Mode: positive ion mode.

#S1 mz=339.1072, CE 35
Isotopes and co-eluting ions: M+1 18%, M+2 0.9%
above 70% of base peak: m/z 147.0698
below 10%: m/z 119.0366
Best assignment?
Likely siloxane background ion. This scan alone may not settle the call. Elutes at 1111 s.

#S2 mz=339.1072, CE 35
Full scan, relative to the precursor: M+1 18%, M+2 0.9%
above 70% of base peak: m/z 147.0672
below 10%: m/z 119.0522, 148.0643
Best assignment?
Likely siloxane background ion. This scan alone may not settle the call. Elutes at 1111 s.

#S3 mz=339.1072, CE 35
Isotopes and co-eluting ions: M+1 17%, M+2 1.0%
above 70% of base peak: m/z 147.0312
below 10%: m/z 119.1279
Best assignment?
Likely siloxane background ion. This scan alone may not settle the call. Elutes at 1112 s.

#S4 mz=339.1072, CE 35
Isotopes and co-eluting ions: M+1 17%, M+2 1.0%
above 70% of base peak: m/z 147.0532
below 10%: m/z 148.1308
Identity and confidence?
Likely siloxane background ion. This scan alone may not settle the call. Elutes at 1113 s.

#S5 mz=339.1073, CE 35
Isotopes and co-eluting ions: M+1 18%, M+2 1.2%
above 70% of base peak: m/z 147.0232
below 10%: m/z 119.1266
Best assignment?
Likely siloxane background ion. This scan alone may not settle the call. Elutes at 1114 s.

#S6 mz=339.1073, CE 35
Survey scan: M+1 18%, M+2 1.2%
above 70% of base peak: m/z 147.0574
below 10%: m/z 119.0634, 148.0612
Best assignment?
Likely siloxane background ion. This scan alone may not settle the call. Elutes at 1114 s.

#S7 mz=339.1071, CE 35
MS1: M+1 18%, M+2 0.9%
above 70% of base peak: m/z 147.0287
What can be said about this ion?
Likely siloxane background ion. This scan alone may not settle the call. Elutes at 1115 s.

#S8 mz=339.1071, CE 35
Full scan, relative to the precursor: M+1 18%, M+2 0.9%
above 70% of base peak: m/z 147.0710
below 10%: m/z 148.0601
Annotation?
Likely siloxane background ion. This scan alone may not settle the call. Elutes at 1116 s.

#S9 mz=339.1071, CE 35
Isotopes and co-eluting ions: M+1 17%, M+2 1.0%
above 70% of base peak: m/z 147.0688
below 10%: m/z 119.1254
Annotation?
Likely siloxane background ion. This scan alone may not settle the call. Elutes at 1117 s.

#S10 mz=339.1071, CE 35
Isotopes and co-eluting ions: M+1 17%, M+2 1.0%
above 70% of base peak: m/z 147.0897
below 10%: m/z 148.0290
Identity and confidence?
Likely siloxane background ion. This scan alone may not settle the call. Elutes at 1117 s.

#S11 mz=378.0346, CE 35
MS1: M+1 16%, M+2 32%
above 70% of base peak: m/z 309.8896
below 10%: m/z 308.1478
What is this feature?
Likely inorganic or metal-containing ion. This scan alone may not settle the call. Elutes at 1118 s.

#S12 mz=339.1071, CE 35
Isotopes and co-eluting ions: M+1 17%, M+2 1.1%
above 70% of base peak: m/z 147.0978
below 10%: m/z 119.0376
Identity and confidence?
Likely siloxane background ion. This scan alone may not settle the call. Elutes at 1119 s.

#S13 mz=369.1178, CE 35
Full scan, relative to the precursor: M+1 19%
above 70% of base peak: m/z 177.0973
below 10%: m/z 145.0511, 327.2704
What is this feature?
Best ion formula, uncertain: C17H21O9+. This scan alone may not settle the call. Much of the strong signal is not assigned to this ion. Elutes at 1155 s.

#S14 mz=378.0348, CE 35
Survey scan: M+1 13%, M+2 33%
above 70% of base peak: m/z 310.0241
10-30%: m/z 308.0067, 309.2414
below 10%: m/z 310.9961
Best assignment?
Likely inorganic or metal-containing ion. This scan alone may not settle the call. Elutes at 1158 s.

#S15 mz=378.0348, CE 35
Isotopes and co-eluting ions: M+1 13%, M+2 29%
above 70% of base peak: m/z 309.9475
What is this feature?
Likely inorganic or metal-containing ion. This scan alone may not settle the call. Elutes at 1163 s.

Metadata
Listed for the study as a whole: Jatropha curcas, blank sample
Acquired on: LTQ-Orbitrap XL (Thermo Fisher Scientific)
Sample metadata: organism: Jatropha curcas; dev stage: stage 2; isolate: KDRI2022_SE15_JC0002; tissue: fruit
Dataset: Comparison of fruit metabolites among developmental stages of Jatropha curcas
